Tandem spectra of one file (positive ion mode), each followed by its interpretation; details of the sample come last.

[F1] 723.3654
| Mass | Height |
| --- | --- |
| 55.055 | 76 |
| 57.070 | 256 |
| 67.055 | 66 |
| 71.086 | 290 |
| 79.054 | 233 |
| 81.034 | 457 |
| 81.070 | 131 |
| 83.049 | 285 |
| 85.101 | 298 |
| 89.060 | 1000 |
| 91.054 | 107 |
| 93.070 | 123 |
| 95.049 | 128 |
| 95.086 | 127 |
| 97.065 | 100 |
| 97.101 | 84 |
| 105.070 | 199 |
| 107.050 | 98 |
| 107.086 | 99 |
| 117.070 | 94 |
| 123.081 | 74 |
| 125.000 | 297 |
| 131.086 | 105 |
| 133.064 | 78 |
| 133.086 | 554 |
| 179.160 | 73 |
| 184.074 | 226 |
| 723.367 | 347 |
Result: Fragments with one fitting formula: 133.086 C6H13O3+, 131.086 C10H11+, 123.081 C8H11O+, 117.070 C9H9+, 107.086 C8H11+, 107.050 C7H7O+, 105.070 C8H9+, 97.101 C7H13+, 97.065 C6H9O+, 95.086 C7H11+, 95.049 C6H7O+, 93.070 C7H9+, 91.054 C7H7+, 89.060 C4H9O2+, 85.101 C6H13+, 83.049 C5H7O+, 81.070 C6H9+, 81.034 C5H5O+, 79.054 C6H7+, 71.086 C5H11+, 67.055 C5H7+, 57.070 C4H9+, 55.055 C4H7+. Often a marker: 133.086 (polyethylene glycol unit), 89.060 (polyethylene glycol unit); isomers are possible. Ranked ion formulas (unconfirmed): C41H56O9P+ 0.23. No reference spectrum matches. Eluted at 5.2 min.

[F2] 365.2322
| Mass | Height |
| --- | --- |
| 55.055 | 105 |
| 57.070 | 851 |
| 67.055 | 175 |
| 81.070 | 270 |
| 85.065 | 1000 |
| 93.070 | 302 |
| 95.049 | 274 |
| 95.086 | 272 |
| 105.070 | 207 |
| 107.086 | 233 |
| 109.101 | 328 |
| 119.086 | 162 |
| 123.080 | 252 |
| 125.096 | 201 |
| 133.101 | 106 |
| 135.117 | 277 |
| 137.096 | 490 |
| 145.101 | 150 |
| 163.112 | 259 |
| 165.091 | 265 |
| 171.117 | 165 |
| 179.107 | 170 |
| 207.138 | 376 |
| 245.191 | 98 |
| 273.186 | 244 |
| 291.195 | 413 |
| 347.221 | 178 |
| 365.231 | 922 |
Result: Likely formula C21H32O5 ([M+H]+, ion C21H33O5+). A better scan would help confirm this. Confidence 0.77. Eluted at 5.2 min.
Candidates for C21H32O5 [M+H]+, with the chance of each: Pteridic acid A, CCC1C=CC2(OC1C)OC(C(C)C=CC=CC(=O)O)C(C)C(O)C2C, p=0.13; Galbonolide B, C=C1C=C(C)C(CC)OC(=O)C(C)C(=O)C(O)(CO)CC(C)=CC(C)C1, p=0.11; Mycinamicin IV aglycone, CCC1OC(=O)C=CC(C)C(O)C(C)CC(C)C(=O)C=CC=CC1CO, p=0.10; something else, p=0.66
Annotated peaks: 365.231 C21H33O5+ (precursor); 347.221 C21H31O4+ loss of H2O; 291.195 C18H27O3+ loss of C3H6O2; 273.186 C18H25O2+ loss of C3H8O3; 245.191 C17H25O+ loss of C4H8O4; 207.138 C13H19O2+ loss of C8H14O3; 179.107 C11H15O2+ loss of C10H18O3; 171.117 C13H15+ loss of C8H18O5; 165.091 C10H13O2+; 163.112 C11H15O+; 145.101 C11H13+; 137.096 C9H13O+; 135.117 C10H15+; 133.101 C10H13+; 125.096 C8H13O+; 123.080 C8H11O+; 119.086 C9H11+; 109.101 C8H13+; 107.086 C8H11+; 105.070 C8H9+; 95.086 C7H11+; 95.049 C6H7O+; 93.070 C7H9+; 85.065 C5H9O+; 81.070 C6H9+; 67.055 C5H7+; 57.070 C4H9+; 55.055 C4H7+

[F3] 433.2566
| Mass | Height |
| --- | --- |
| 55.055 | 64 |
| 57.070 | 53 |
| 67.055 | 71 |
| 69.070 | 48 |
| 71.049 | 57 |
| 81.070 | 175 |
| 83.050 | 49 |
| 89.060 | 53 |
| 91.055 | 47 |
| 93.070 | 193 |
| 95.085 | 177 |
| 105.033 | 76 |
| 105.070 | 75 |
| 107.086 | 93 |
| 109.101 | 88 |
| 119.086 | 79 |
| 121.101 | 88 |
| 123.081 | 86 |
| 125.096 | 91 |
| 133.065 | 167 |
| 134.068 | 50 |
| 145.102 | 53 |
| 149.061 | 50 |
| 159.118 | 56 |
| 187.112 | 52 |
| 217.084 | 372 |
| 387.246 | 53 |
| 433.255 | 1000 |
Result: Fragments with one fitting formula: 159.118 C12H15+, 145.102 C11H13+, 125.096 C8H13O+, 123.081 C8H11O+, 121.101 C9H13+, 119.086 C9H11+, 109.101 C8H13+, 107.086 C8H11+, 105.070 C8H9+, 95.085 C7H11+, 93.070 C7H9+, 91.055 C7H7+, 89.060 C4H9O2+, 83.050 C5H7O+, 81.070 C6H9+, 71.049 C4H7O+, 69.070 C5H9+, 67.055 C5H7+, 57.070 C4H9+, 55.055 C4H7+. Ranked ion formulas (unconfirmed): C23H38NaO6+ 0.15. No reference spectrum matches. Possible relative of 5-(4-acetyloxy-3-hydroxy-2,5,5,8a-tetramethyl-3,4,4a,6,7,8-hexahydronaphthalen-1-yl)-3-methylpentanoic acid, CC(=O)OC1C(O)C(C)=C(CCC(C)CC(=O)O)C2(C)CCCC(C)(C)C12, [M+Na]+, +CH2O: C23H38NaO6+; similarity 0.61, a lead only. Eluted at 5.2 min.

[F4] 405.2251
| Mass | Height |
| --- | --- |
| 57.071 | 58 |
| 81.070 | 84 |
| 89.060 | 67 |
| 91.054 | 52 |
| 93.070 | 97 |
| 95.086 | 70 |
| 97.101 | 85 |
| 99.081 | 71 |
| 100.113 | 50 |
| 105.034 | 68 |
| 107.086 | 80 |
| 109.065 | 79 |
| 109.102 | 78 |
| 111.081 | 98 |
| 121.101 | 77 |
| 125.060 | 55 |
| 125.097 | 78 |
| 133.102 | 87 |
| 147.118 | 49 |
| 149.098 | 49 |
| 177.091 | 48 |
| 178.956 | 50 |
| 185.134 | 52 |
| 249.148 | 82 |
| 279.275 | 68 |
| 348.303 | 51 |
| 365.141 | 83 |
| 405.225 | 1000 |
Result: Likely formula C21H34O6 ([M+Na]+, ion C21H34NaO6+). Confidence 0.73. Eluted at 5.3 min.
Annotated peaks: 405.225 C21H34NaO6+ (precursor); 249.148 C13H22NaO3+ loss of C8H12O3; 177.091 C11H13O2+; 147.118 C11H15+; 133.102 C10H13+; 125.097 C8H13O+; 125.060 C7H9O2+; 121.101 C9H13+; 111.081 C7H11O+; 109.102 C8H13+; 109.065 C7H9O+; 107.086 C8H11+; 105.034 C7H5O+; 99.081 C6H11O+; 97.101 C7H13+; 95.086 C7H11+; 93.070 C7H9+; 91.054 C7H7+; 81.070 C6H9+; 57.071 C4H9+

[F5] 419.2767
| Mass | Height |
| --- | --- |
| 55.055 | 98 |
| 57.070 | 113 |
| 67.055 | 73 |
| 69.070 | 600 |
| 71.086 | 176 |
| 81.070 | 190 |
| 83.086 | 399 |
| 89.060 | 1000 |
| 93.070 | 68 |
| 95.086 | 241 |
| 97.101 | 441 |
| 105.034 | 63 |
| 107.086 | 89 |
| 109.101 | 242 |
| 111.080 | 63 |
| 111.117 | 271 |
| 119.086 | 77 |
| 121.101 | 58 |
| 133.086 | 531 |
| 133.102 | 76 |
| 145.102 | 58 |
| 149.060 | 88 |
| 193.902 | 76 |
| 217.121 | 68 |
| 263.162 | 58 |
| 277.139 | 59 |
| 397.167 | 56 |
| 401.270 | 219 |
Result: Fragments with one fitting formula: 145.102 C11H13+, 133.102 C10H13+, 133.086 C6H13O3+, 121.101 C9H13+, 119.086 C9H11+, 111.117 C8H15+, 111.080 C7H11O+, 109.101 C8H13+, 107.086 C8H11+, 97.101 C7H13+, 95.086 C7H11+, 93.070 C7H9+, 89.060 C4H9O2+, 83.086 C6H11+, 81.070 C6H9+, 71.086 C5H11+, 69.070 C5H9+, 67.055 C5H7+, 57.070 C4H9+, 55.055 C4H7+. Often a marker: 133.086 (polyethylene glycol unit), 89.060 (polyethylene glycol unit); isomers are possible. Ranked ion formulas (unconfirmed): C23H40NaO5+ 0.11. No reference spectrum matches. Eluted at 5.3 min.

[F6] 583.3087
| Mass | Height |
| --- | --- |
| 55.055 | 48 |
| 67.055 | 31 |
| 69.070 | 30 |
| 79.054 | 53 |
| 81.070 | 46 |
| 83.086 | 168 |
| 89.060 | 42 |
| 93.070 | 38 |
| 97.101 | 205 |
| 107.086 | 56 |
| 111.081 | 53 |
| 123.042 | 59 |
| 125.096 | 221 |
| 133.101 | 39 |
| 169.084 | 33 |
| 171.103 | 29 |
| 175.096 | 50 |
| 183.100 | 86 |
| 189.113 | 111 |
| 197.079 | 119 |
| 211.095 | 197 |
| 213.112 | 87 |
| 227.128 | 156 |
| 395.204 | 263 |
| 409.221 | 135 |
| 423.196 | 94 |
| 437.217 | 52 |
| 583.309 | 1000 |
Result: Tentative composition C28H48NaO11+. Confidence 0.57. Eluted at 5.3 min.
Annotated peaks: 583.309 C28H48NaO11+ (precursor); 437.217 C21H34NaO8+ loss of C7H14O3; 409.221 C20H34NaO7+ loss of C8H14O4; 395.204 C19H32NaO7+ loss of C9H16O4; 227.128 C12H19O4+; 213.112 C11H17O4+; 211.095 C9H16NaO4+; 197.079 C8H14NaO4+; 189.113 C9H17O4+; 183.100 C8H16NaO3+; 175.096 C8H15O4+; 171.103 C9H15O3+; 169.084 C7H14NaO3+; 133.101 C10H13+; 125.096 C8H13O+; 123.042 C5H8NaO2+; 111.081 C7H11O+; 107.086 C8H11+; 97.101 C7H13+; 93.070 C7H9+; 89.060 C4H9O2+; 83.086 C6H11+; 81.070 C6H9+; 79.054 C6H7+; 69.070 C5H9+; 67.055 C5H7+; 55.055 C4H7+

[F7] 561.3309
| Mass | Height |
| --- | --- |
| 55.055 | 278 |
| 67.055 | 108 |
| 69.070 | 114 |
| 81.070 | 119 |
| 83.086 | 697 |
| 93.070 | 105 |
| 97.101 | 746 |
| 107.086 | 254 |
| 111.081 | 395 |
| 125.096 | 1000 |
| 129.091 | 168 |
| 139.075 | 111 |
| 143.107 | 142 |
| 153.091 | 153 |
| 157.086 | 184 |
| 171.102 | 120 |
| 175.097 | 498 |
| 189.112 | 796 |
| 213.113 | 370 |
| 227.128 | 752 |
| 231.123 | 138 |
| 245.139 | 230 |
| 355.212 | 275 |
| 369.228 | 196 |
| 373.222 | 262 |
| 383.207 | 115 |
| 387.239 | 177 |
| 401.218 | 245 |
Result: Tentative composition C28H49O11+. Eluted at 5.3 min.
Annotated peaks: 401.218 C20H33O8+ loss of C8H16O3; 387.239 C20H35O7+ loss of C8H14O4; 383.207 C20H31O7+ loss of C8H18O4; 373.222 C19H33O7+ loss of C9H16O4; 369.228 C20H33O6+ loss of C8H16O5; 355.212 C19H31O6+; 245.139 C12H21O5+; 231.123 C11H19O5+; 227.128 C12H19O4+; 213.113 C11H17O4+; 189.112 C9H17O4+; 175.097 C8H15O4+; 171.102 C9H15O3+; 157.086 C8H13O3+; 153.091 C9H13O2+; 143.107 C8H15O2+; 139.075 C8H11O2+; 129.091 C7H13O2+; 125.096 C8H13O+; 111.081 C7H11O+; 107.086 C8H11+; 97.101 C7H13+; 93.070 C7H9+; 83.086 C6H11+; 81.070 C6H9+; 69.070 C5H9+; 67.055 C5H7+; 55.055 C4H7+

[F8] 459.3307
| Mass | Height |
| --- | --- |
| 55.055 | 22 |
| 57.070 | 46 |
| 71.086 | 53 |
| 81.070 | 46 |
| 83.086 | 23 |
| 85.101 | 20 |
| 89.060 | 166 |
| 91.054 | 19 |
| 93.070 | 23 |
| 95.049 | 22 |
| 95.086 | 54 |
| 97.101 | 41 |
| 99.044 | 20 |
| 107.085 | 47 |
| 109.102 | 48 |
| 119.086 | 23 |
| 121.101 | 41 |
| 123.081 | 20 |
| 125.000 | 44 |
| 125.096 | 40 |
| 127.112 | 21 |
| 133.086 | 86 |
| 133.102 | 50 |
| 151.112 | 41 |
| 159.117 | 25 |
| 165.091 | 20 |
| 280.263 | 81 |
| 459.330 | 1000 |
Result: Fragments with one fitting formula: 159.117 C12H15+, 151.112 C10H15O+, 133.102 C10H13+, 125.096 C8H13O+, 123.081 C8H11O+, 121.101 C9H13+, 119.086 C9H11+, 109.102 C8H13+, 107.085 C8H11+, 99.044 C5H7O2+, 97.101 C7H13+, 95.086 C7H11+, 95.049 C6H7O+, 93.070 C7H9+, 91.054 C7H7+, 89.060 C4H9O2+, 85.101 C6H13+, 83.086 C6H11+, 81.070 C6H9+, 71.086 C5H11+, 57.070 C4H9+, 55.055 C4H7+. Often a marker: 89.060 (polyethylene glycol unit); isomers are possible. Formula: undetermined. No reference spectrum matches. Eluted at 5.3 min.

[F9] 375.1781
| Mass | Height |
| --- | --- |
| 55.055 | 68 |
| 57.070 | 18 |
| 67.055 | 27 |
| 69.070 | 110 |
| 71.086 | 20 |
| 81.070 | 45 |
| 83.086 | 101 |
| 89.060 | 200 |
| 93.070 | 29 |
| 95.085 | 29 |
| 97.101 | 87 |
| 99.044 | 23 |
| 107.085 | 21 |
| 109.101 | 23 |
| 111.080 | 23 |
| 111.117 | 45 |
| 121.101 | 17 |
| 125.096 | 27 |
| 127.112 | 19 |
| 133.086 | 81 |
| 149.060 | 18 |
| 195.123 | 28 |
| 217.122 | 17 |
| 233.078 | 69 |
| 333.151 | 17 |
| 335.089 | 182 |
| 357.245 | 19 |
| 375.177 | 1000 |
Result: Fragments with one fitting formula: 121.101 C9H13+, 111.117 C8H15+, 109.101 C8H13+, 107.085 C8H11+, 97.101 C7H13+, 95.085 C7H11+, 93.070 C7H9+, 89.060 C4H9O2+, 83.086 C6H11+, 81.070 C6H9+, 71.086 C5H11+, 69.070 C5H9+, 67.055 C5H7+, 57.070 C4H9+, 55.055 C4H7+. Often a marker: 89.060 (polyethylene glycol unit); isomers are possible. Formula: undetermined. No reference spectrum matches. Eluted at 5.3 min.

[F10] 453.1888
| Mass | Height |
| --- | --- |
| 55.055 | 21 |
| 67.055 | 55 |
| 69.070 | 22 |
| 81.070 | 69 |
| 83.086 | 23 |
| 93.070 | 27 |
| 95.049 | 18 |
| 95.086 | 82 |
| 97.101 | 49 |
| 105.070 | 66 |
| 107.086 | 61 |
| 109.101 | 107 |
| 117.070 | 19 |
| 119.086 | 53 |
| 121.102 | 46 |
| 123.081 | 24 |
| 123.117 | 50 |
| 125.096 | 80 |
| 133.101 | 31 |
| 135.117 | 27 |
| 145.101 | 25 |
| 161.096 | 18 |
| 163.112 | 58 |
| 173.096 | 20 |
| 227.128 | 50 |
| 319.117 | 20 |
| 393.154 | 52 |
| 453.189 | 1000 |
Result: Fragments with one fitting formula: 163.112 C11H15O+, 145.101 C11H13+, 135.117 C10H15+, 133.101 C10H13+, 125.096 C8H13O+, 123.117 C9H15+, 123.081 C8H11O+, 121.102 C9H13+, 119.086 C9H11+, 117.070 C9H9+, 109.101 C8H13+, 107.086 C8H11+, 105.070 C8H9+, 97.101 C7H13+, 95.086 C7H11+, 95.049 C6H7O+, 93.070 C7H9+, 83.086 C6H11+, 81.070 C6H9+, 69.070 C5H9+, 67.055 C5H7+, 55.055 C4H7+. Ranked ion formulas (unconfirmed): C24H30NaO7+ 0.17; C26H29O7+ 0.17. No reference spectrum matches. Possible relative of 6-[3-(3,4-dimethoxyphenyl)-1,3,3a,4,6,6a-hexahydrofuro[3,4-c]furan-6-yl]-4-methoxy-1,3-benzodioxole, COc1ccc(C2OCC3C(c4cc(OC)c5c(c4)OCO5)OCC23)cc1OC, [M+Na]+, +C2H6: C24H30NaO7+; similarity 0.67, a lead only. Eluted at 5.3 min.

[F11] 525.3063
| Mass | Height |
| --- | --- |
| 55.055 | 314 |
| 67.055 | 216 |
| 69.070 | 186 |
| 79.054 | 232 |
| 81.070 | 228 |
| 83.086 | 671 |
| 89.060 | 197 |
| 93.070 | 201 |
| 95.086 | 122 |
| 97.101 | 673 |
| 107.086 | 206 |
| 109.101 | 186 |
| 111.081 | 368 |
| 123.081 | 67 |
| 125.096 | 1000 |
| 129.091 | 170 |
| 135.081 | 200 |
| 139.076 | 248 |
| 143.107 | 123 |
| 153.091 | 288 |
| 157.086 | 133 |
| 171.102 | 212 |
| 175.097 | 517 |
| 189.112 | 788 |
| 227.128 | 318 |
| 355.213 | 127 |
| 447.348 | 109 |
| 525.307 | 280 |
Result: Ranked ion formulas (unconfirmed): C28H45O9+ 0.83. If C28H45O9+: main product ions: 355.213 C19H31O6+, 227.128 C12H19O4+, 189.112 C9H17O4+, 175.097 C8H15O4+, 171.102 C9H15O3+, 157.086 C8H13O3+, 153.091 C9H13O2+, 143.107 C8H15O2+, 139.076 C8H11O2+, 135.081 C9H11O+, 129.091 C7H13O2+, 125.096 C8H13O+, 123.081 C8H11O+, 111.081 C7H11O+, 109.101 C8H13+, 107.086 C8H11+, 97.101 C7H13+, 95.086 C7H11+, 93.070 C7H9+, 89.060 C4H9O2+, 83.086 C6H11+, 81.070 C6H9+, 79.054 C6H7+, 69.070 C5H9+, 67.055 C5H7+, 55.055 C4H7+. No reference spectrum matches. Eluted at 5.3 min.

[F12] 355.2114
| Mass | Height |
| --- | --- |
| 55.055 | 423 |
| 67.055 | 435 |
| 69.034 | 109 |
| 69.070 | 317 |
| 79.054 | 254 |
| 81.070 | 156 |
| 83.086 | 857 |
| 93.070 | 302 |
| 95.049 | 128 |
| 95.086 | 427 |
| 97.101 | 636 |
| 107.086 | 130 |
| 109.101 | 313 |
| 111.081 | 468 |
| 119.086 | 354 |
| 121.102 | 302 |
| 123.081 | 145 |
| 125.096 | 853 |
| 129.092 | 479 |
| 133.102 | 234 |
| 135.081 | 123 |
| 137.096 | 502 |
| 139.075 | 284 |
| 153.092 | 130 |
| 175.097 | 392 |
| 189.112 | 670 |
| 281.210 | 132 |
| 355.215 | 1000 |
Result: Precursor loses C2H2O3 to 281.210. Ranked ion formulas (unconfirmed): C19H31O6+ 0.87. If C19H31O6+: peaks explained: 281.210 C17H29O3+, 189.112 C9H17O4+, 175.097 C8H15O4+, 153.092 C9H13O2+, 139.075 C8H11O2+, 137.096 C9H13O+, 135.081 C9H11O+, 133.102 C10H13+, 129.092 C7H13O2+, 125.096 C8H13O+, 123.081 C8H11O+, 121.102 C9H13+, 119.086 C9H11+, 111.081 C7H11O+, 109.101 C8H13+, 107.086 C8H11+, 97.101 C7H13+, 95.086 C7H11+, 95.049 C6H7O+, 93.070 C7H9+, 83.086 C6H11+, 81.070 C6H9+, 79.054 C6H7+, 69.070 C5H9+, 69.034 C4H5O+, 67.055 C5H7+, 55.055 C4H7+. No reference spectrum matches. Eluted at 5.3 min.

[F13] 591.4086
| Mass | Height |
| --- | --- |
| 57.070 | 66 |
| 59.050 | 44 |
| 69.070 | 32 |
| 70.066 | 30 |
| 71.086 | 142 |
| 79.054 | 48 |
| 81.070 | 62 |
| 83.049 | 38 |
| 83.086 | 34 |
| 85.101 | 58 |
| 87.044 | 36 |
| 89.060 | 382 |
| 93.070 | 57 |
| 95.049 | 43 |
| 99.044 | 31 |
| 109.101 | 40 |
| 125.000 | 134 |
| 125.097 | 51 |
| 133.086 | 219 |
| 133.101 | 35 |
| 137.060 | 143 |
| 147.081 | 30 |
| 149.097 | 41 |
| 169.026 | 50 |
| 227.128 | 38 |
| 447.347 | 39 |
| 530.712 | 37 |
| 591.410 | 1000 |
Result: Tentatively CCCCCCCCCCCOCCOCCOCCOCCOCCOCCOCCOCCOCCO or a related isomer (C29H60O10, [M+Na]+). Another ion of the same compound would help confirm this. Confidence 0.51. Eluted at 5.3 min.
Annotated peaks: 591.410 C29H60NaO10+ (precursor); 227.128 C12H19O4+; 149.097 C10H13O+; 147.081 C10H11O+; 137.060 C8H9O2+; 133.101 C10H13+; 133.086 C6H13O3+; 125.097 C8H13O+; 109.101 C8H13+; 99.044 C5H7O2+; 95.049 C6H7O+; 93.070 C7H9+; 89.060 C4H9O2+; 87.044 C4H7O2+; 85.101 C6H13+; 83.086 C6H11+; 83.049 C5H7O+; 81.070 C6H9+; 79.054 C6H7+; 71.086 C5H11+; 69.070 C5H9+; 59.050 C3H7O+; 57.070 C4H9+

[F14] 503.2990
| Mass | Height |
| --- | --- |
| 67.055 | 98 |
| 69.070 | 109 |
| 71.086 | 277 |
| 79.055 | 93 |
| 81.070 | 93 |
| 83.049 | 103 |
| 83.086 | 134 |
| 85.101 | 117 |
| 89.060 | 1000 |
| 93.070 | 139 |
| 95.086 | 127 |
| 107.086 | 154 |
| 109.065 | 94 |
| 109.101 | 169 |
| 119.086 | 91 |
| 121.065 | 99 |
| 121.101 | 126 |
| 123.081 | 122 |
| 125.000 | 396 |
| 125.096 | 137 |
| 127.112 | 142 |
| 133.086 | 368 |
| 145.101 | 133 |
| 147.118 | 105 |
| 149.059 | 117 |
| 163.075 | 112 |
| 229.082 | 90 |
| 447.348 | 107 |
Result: Fragments with one fitting formula: 147.118 C11H15+, 145.101 C11H13+, 133.086 C6H13O3+, 127.112 C8H15O+, 123.081 C8H11O+, 121.101 C9H13+, 121.065 C8H9O+, 119.086 C9H11+, 109.101 C8H13+, 109.065 C7H9O+, 107.086 C8H11+, 95.086 C7H11+, 93.070 C7H9+, 89.060 C4H9O2+, 85.101 C6H13+, 83.086 C6H11+, 83.049 C5H7O+, 81.070 C6H9+, 79.055 C6H7+, 71.086 C5H11+, 69.070 C5H9+, 67.055 C5H7+. Often a marker: 133.086 (polyethylene glycol unit), 89.060 (polyethylene glycol unit); isomers are possible. Ranked ion formulas (unconfirmed): C27H44NaO7+ 0.09. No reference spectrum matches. Eluted at 5.3 min.

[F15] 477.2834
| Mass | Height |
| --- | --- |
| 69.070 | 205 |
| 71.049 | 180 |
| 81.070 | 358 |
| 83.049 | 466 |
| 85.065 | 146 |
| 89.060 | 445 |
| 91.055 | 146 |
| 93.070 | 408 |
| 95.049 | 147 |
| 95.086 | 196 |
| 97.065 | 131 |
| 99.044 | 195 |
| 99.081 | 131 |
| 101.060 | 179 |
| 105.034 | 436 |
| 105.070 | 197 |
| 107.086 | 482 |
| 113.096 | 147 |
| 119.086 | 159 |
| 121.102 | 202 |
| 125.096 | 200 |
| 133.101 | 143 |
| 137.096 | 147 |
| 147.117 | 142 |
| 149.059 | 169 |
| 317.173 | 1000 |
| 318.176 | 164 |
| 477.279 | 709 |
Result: Fragments with one fitting formula: 147.117 C11H15+, 137.096 C9H13O+, 133.101 C10H13+, 121.102 C9H13+, 119.086 C9H11+, 113.096 C7H13O+, 107.086 C8H11+, 105.070 C8H9+, 99.081 C6H11O+, 99.044 C5H7O2+, 95.086 C7H11+, 93.070 C7H9+, 91.055 C7H7+, 89.060 C4H9O2+, 83.049 C5H7O+, 81.070 C6H9+, 71.049 C4H7O+, 69.070 C5H9+. Often a marker: 89.060 (polyethylene glycol unit); isomers are possible. Ranked ion formulas (unconfirmed): C25H42NaO7+ 0.11. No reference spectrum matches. Eluted at 5.3 min.

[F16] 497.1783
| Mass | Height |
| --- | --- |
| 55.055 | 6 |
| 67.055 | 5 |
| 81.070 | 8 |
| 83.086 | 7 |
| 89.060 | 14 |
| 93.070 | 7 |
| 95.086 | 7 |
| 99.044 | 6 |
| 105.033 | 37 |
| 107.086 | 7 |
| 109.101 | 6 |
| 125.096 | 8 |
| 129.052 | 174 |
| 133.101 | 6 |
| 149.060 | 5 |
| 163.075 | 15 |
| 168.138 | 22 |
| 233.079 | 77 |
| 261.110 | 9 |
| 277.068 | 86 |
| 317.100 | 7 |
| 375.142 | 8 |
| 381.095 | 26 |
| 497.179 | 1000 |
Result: Likely formula C25H30O9 ([M+Na]+, ion C25H30NaO9+). Confidence 0.75. Eluted at 5.3 min.
Annotated peaks: 497.179 C25H30NaO9+ (precursor); 381.095 C19H18NaO7+ loss of C6H12O2; 375.142 C18H24NaO7+ loss of C7H6O2; 277.068 C12H14NaO6+; 261.110 C13H18NaO4+; 233.079 C11H14NaO4+; 163.075 C10H11O2+; 129.052 C4H10NaO3+; 125.096 C8H13O+; 105.033 C7H5O+; 95.086 C7H11+; 93.070 C7H9+; 89.060 C4H9O2+; 81.070 C6H9+

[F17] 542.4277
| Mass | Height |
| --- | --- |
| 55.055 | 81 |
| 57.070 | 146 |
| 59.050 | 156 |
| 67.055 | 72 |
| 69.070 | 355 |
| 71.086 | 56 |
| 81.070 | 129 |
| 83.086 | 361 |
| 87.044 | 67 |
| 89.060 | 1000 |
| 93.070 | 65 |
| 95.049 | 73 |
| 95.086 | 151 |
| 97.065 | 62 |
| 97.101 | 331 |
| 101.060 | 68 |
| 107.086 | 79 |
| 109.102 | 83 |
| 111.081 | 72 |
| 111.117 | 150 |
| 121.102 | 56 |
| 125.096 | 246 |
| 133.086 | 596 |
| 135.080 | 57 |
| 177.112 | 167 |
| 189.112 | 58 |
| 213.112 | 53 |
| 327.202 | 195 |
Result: Tentatively CCCCCCCCCCCOCCOCCOCCOCCOCCOCCOCCOCCO or a related isomer (C27H56O9, [M+NH4]+). Likely class: Organooxygen compounds. A better scan would help confirm this. Confidence 0.50. Eluted at 5.3 min.
Candidates for C27H56O9 [M+NH4]+, with the chance of each: CCCCCCCCCCCOCCOCCOCCOCCOCCOCCOCCOCCO, p=0.34; something else, p=0.66
Annotated peaks: 327.202 C14H31O8+; 213.112 C11H17O4+; 189.112 C9H17O4+; 177.112 C8H17O4+; 135.080 C9H11O+; 133.086 C6H13O3+; 125.096 C8H13O+; 121.102 C9H13+; 111.117 C8H15+; 111.081 C7H11O+; 109.102 C8H13+; 107.086 C8H11+; 101.060 C5H9O2+; 97.101 C7H13+; 97.065 C6H9O+; 95.086 C7H11+; 95.049 C6H7O+; 93.070 C7H9+; 89.060 C4H9O2+; 87.044 C4H7O2+; 83.086 C6H11+; 81.070 C6H9+; 71.086 C5H11+; 69.070 C5H9+; 67.055 C5H7+; 59.050 C3H7O+; 57.070 C4H9+; 55.055 C4H7+

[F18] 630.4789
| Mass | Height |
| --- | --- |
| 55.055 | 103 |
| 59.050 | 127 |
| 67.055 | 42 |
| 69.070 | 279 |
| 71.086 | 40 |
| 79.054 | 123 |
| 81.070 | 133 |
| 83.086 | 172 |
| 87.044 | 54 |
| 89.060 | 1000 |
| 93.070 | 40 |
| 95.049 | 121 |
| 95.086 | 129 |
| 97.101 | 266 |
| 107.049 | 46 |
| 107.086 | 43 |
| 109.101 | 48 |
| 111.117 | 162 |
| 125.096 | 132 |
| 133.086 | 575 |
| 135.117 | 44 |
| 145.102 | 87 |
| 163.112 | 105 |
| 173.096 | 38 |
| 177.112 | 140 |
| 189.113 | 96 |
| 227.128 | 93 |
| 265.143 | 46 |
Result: Tentatively CCCCCCCCCCCOCCOCCOCCOCCOCCOCCOCCOCCOCCOCCO or a related isomer (C31H64O11, [M+NH4]+). Confidence 0.52. Eluted at 5.3 min.
Candidates for C31H64O11 [M+NH4]+, with the chance of each: CCCCCCCCCCCC(O)COCCOCCOCCOCCOCCOCCOCCOCCOCCO (in silico), p=0.07; CCCCCCCCCCCOCCOCCOCCOCCOCCOCCOCCOCCOCCOCCO, p=0.03; something else, p=0.90
Annotated peaks: 265.143 C15H21O4+; 227.128 C12H19O4+; 189.113 C9H17O4+; 177.112 C8H17O4+; 163.112 C11H15O+; 145.102 C11H13+; 135.117 C10H15+; 133.086 C6H13O3+; 125.096 C8H13O+; 111.117 C8H15+; 109.101 C8H13+; 107.086 C8H11+; 107.049 C7H7O+; 97.101 C7H13+; 95.086 C7H11+; 95.049 C6H7O+; 89.060 C4H9O2+; 87.044 C4H7O2+; 83.086 C6H11+; 81.070 C6H9+; 79.054 C6H7+; 71.086 C5H11+; 69.070 C5H9+; 67.055 C5H7+; 59.050 C3H7O+; 55.055 C4H7+

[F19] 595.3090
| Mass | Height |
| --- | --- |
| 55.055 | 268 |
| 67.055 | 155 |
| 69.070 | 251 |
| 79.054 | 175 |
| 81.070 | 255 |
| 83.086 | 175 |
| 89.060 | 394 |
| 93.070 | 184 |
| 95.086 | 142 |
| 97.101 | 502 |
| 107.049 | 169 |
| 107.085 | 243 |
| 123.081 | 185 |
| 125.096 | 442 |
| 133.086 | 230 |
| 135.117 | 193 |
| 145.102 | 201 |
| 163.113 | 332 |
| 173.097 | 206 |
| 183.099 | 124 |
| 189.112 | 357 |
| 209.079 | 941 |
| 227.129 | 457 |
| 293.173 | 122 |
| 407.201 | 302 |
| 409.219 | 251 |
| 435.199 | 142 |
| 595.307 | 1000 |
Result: Fragments with one fitting formula: 163.113 C11H15O+, 145.102 C11H13+, 135.117 C10H15+, 125.096 C8H13O+, 123.081 C8H11O+, 107.085 C8H11+, 107.049 C7H7O+, 97.101 C7H13+, 95.086 C7H11+, 93.070 C7H9+, 89.060 C4H9O2+, 83.086 C6H11+, 81.070 C6H9+, 79.054 C6H7+, 69.070 C5H9+, 67.055 C5H7+, 55.055 C4H7+. Often a marker: 89.060 (polyethylene glycol unit); isomers are possible. Ranked ion formulas (unconfirmed): C29H48NaO11+ 0.10. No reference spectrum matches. Eluted at 5.3 min.

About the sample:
Species: Homo sapiens
Mass spectrometer: Q Exactive
This injection: method: C18 RP-UHPLC Q Exactive positive; swab type: S2; extract: 90% ethanol; material: feces
Dataset: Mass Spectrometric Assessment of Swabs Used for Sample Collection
Tags: Swab, metabolomics, GNPS, feces
Accession: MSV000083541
